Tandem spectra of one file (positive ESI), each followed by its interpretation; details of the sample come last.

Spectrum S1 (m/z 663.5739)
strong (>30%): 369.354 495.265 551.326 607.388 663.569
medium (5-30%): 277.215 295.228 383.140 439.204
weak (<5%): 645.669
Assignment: C45H75O3+; most likely C45H74O3 as [M+H]+. No structure assigned. Observed at 9.4 min.

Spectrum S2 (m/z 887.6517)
strong (>30%): 887.652 [C55H92KO6+ precursor]
medium (5-30%): 576.508 [C37H68O4+•] 599.504 [C39H67O4+] 600.507 602.528 [C39H70O4+•]
weak (<5%): 88.113 573.486 [C37H65O4+] 574.483 574.508 575.501 [C37H67O4+] 576.480 587.466 [C37H63O5+] 588.467 590.495 601.517 [C39H69O4+] 821.664 [C53H89O6+ (loss of C2H3K)] 852.704 870.707 870.736
Assignment: Ion formula probably C55H92KO6+. Observed at 9.6 min.

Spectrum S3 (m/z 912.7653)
strong (>30%): 615.500 [C39H67O5+] 912.766 [C57H102NO7+ precursor]
medium (5-30%): 599.502 [C39H67O4+] 613.483 [C39H65O5+] 617.517 [C39H69O5+] 895.736 [C57H99O7+ (loss of NH3)]
weak (<5%): 597.486 [C39H65O4+] 601.522 [C39H69O4+] 769.604 877.730 [C57H97O6+ (loss of H2O + NH3)]
Assignment: Ion formula probably C57H102NO7+. Observed at 9.1 min.

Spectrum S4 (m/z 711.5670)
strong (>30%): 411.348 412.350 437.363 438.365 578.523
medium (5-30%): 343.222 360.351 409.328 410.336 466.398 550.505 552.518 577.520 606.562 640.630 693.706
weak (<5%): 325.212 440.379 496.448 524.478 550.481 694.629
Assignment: Ion formula probably C47H76NaO3+. Another ion of the same compound would help confirm this. Observed at 9.2 min.

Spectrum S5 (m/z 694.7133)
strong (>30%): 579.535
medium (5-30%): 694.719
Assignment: Likely inorganic or metal-containing ion. (p = 0.80). Observed at 9.3 min.

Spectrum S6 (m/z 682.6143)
strong (>30%): 369.350 [C27H45+] 682.618 [C45H80NO3+ precursor]
medium (5-30%): 297.246 609.402 665.466
weak (<5%): 496.273 608.395 647.634 665.564 665.592
Assignment: Lipid CE 18:2;O (C45H76O3, [M+NH4]+); chains and positions are not fixed. A better scan would help confirm this. (p = 0.91). Observed at 9.6 min.

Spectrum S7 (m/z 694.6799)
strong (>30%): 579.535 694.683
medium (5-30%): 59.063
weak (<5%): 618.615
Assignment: Likely inorganic or metal-containing ion. (p = 0.80). Observed at 8.6 min.

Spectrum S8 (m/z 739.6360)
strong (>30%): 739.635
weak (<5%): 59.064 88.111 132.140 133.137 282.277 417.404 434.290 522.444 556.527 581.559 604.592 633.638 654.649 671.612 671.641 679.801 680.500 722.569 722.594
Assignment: Ion formula probably C47H83N2O4+. Another ion of the same compound would help confirm this. Observed at 8.5 min.

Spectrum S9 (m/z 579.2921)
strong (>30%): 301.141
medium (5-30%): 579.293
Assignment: Ion formula probably C32H44NaO8+. A better scan would help confirm this. (p = 0.78). Observed at 8.6 min.

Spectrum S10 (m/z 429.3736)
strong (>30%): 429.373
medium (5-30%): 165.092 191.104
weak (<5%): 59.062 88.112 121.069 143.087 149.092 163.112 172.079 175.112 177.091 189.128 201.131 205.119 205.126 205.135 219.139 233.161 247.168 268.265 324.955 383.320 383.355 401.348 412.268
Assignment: The ion is C29H49O2+. Observed at 8.7 min.

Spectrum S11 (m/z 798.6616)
strong (>30%): 798.659 [C50H88NO6+ precursor]
medium (5-30%): 391.288 [C27H37NO+•] 501.393 [C32H53O4+] 525.395 [C34H53O4+] 575.502 [C37H67O4+] 577.519 [C37H69O4+]
weak (<5%): 149.025 161.133 [C12H17+] 184.074 499.371 499.390 527.409 [C34H55O4+]
Assignment: Ion formula probably C50H88NO6+. (p = 0.89). Observed at 9.4 min.

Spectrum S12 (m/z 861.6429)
strong (>30%): 861.640 [C53H90KO6+ precursor]
medium (5-30%): 601.524 602.525 [C39H70O4+•]
weak (<5%): 88.112 573.484 [C37H65O4+] 574.488 [C39H67K+•] 576.507 689.536 760.572 815.677 844.689 844.715
Assignment: Ion formula probably C53H90KO6+. Observed at 9.5 min.

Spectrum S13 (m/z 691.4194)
strong (>30%): 301.140 [C16H22NaO4+] 413.268 691.419 [C40H60NaO8+ precursor]
Assignment: Ion formula probably C40H60NaO8+. (p = 0.83). Observed at 8.8 min.

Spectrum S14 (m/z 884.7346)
strong (>30%): 573.489 [C37H65O4+] 575.504 [C37H67O4+] 884.737 [C55H98NO7+ precursor]
medium (5-30%): 867.709 [C55H95O7+ (loss of NH3)]
weak (<5%): 601.518 [C39H69O4+] 611.468 [C39H63O5+]
Assignment: Ion formula probably C55H98NO7+. Observed at 9.5 min.

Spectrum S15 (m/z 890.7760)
strong (>30%): 601.522 [C39H69O4+] 855.746 [C55H99O6+ (loss of H2O + NH3)] 890.781 [C55H104NO7+ precursor]
medium (5-30%): 573.489 [C37H65O4+] 575.502 [C37H67O4+] 577.519 [C37H69O4+] 591.494 599.504 603.531 [C39H71O4+] 837.739 873.757 [C55H101O7+ (loss of NH3)]
weak (<5%): 590.490 592.505 593.510 [C37H69O5+] 602.529
Assignment: Ion formula probably C55H104NO7+. Observed at 9.2 min.

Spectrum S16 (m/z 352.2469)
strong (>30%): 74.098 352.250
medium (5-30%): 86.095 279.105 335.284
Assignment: Ion formula probably C20H34NO4+. A better scan would help confirm this. Observed at 8.7 min.

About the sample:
Organism: Homo sapiens
Sample metadata: method: reversed-phase LC-MS positive mode QTOF; neuropathy: absent; clinical group: diabetic; material: plasma
Project: Metabolomics Workbench ST000743 - GNPS - Metabolomics of bariatric weight loss
Tags: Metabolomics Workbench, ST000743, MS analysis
